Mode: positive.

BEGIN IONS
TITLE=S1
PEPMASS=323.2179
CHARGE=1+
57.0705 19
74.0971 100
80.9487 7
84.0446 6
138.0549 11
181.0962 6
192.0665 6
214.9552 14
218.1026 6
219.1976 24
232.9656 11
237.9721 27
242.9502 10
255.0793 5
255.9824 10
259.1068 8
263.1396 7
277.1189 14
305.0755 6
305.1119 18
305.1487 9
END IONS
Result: By mass alone: 84.0446 C4H6NO+, 74.0971 C4H12N+, 57.0705 C4H9+. RT 57 s.

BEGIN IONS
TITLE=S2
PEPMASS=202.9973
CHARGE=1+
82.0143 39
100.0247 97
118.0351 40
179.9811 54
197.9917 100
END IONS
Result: Reads as magnesium adduct ion (MgC4H7N2O4S+). RT 58 s.

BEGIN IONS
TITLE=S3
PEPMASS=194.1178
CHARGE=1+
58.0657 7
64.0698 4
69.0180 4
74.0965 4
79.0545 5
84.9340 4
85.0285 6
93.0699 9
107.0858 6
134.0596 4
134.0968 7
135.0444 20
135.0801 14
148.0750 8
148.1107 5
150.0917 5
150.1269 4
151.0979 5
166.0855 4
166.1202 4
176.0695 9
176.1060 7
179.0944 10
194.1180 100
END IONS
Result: C11H16NO2+; most likely C11H15NO2 as [M+H]+. No structure assigned. RT 58 s.
Peak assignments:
  194.1180 precursor
  179.0944 C10H13NO2+•
  150.0917 C9H12NO+ (C2H4O lost)
  135.0801 C9H11O+ (C2H5NO lost)
  135.0444 C8H7O2+ (C3H9N lost)
  134.0968 C9H12N+ (C2H4O2 lost)
  134.0596 C8H8NO+ (C3H8O lost)
  107.0858 C8H11+ (C3H5NO2 lost)
  93.0699 C7H9+
  85.0285 C4H5O2+
  79.0545 C6H7+
  74.0965 C4H12N+
  58.0657 C3H8N+
Ranked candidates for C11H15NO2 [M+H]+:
  1,3-Benzodioxolylbutanamine, CCC(N)Cc1ccc2c(c1)OCO2, p=0.06
  1-methyl-3-(3-oxocyclohexen-1-yl)pyrrolidin-2-one, CN1CCC(C2=CC(=O)CCC2)C1=O, p=0.04
  other, p=0.90

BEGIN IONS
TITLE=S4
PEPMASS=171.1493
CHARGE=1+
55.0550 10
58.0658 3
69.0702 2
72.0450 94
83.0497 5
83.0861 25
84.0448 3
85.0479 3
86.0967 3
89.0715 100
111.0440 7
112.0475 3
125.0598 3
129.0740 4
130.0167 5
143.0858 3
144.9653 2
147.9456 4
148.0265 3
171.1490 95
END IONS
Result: C9H19N2O+; most likely C9H18N2O as [M+H]+. No structure assigned. RT 59 s.
Peak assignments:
  171.1490 precursor
  89.0715 C3H9N2O+ (C6H10 lost)
  83.0861 C6H11+ (C3H8N2O lost)
  83.0497 C5H7O+ (C4H12N2 lost)
  72.0450 C3H6NO+ (C6H13N lost)
  55.0550 C4H7+
Ranked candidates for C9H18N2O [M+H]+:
  3-Cyclohexyl-1,1-dimethylurea, CN(C)C(=O)NC1CCCCC1, p=0.14
  other, p=0.86

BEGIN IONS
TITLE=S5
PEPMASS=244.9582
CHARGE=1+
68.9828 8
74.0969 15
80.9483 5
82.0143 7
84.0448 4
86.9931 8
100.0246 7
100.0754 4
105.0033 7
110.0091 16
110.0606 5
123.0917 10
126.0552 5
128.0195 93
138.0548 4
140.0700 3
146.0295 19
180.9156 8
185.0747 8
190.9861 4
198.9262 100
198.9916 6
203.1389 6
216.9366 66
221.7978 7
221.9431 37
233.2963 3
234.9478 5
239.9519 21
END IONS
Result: Reads as inorganic or metal-containing ion. RT 59 s.

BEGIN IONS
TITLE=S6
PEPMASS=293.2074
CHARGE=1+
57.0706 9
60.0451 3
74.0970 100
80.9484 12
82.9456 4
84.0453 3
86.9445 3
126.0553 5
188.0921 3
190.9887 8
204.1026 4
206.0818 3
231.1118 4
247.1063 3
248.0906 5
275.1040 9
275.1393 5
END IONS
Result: By mass alone: 74.0970 C4H12N+. RT 61 s.

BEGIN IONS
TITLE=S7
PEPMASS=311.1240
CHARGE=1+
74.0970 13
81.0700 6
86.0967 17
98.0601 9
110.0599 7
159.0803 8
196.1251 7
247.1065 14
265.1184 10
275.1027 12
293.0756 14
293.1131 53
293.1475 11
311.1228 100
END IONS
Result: C14H19N2O6+; most likely C14H18N2O6 as [M+H]+. No structure assigned. Class: Carboxylic acids and derivatives. RT 61 s.
Peak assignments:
  311.1228 precursor
  293.1131 C14H17N2O5+ (H2O lost)
  275.1027 C14H15N2O4+ (2 H2O lost)
  265.1184 C13H17N2O4+ (CH2O2 lost)
  159.0803 C11H11O+
  110.0599 C6H8NO+
  98.0601 C5H8NO+
  86.0967 C5H12N+
  81.0700 C6H9+
  74.0970 C4H12N+

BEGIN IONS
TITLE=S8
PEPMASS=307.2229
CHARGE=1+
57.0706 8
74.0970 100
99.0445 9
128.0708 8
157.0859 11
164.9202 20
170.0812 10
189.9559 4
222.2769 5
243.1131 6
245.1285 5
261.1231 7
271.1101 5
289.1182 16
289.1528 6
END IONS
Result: By mass alone: 157.0859 C8H13O3+, 99.0445 C5H7O2+, 74.0970 C4H12N+. Formula candidates: C14H31N2O5+ 0.20. RT 61 s.

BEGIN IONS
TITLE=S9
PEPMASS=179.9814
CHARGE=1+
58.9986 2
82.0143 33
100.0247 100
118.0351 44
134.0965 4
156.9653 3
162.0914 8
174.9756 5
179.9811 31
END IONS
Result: Losses from the precursor: SO3 to 100.0247. RT 62 s.

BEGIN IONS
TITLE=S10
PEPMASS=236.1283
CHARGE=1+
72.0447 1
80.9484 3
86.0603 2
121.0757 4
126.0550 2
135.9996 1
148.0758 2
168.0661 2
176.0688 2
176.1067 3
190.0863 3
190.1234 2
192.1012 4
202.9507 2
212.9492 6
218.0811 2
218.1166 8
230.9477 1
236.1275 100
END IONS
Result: Tentative composition C13H18NO3+. RT 63 s.

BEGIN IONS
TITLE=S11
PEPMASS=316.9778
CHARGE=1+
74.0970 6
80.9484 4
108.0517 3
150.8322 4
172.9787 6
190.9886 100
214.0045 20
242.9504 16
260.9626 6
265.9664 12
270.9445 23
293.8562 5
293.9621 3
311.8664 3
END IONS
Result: Reads as inorganic or metal-containing ion. RT 63 s.

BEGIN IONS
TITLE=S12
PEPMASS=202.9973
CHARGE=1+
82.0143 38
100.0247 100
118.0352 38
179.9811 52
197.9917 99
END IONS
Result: Reads as magnesium adduct ion (MgC4H7N2O4S+). RT 63 s.

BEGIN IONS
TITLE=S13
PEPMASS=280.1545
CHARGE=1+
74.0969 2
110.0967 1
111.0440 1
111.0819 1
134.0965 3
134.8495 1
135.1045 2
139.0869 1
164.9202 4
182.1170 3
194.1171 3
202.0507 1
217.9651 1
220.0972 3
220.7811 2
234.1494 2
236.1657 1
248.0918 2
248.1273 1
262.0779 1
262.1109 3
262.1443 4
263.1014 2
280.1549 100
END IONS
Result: The ion is C15H22NO4+. A better scan would help confirm this. RT 63 s.

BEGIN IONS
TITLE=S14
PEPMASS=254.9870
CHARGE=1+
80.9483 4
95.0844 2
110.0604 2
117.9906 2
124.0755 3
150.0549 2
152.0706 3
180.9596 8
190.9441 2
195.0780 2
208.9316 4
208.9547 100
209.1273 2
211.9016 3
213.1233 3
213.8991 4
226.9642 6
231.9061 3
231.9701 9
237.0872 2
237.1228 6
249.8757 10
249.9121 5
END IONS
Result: Reads as inorganic or metal-containing ion. RT 63 s.

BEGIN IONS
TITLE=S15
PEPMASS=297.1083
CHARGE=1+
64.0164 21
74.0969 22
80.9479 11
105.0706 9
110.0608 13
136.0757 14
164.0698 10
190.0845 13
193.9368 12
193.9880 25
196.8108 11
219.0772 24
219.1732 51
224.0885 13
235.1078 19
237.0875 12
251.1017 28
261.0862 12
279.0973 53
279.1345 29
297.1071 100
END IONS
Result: C13H17N2O6+; most likely C13H16N2O6 as [M+H]+. No structure assigned. RT 65 s.

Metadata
Source given for the study: environmental samples
Acquired on: Q Exactive
Method: LC-MS/MS positive mode, Q Exactive
Setting: CTD cast seawater
Material: seawater dissolved organic matter (PPL extract)
Study: LC-MS/MS based (pos mode) non-targeted Metabolomics from PPL solid-extracted DOM from EXPORTS ReRun
